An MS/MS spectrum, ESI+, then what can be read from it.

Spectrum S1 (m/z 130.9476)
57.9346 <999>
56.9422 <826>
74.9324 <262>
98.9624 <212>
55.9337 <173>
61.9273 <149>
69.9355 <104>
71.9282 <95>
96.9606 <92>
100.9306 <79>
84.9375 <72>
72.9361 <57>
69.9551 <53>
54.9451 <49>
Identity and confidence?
Likely inorganic or metal-containing ion. (p = 0.80). RT = 18.9 min

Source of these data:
Source: Homo sapiens
Instrument: 6545 Q-TOF LC/MS
Dose: 5 uL injection
Method: reversed-phase LC
Project: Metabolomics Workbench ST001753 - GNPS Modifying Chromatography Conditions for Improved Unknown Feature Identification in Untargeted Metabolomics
Tags: GNPS
Accession: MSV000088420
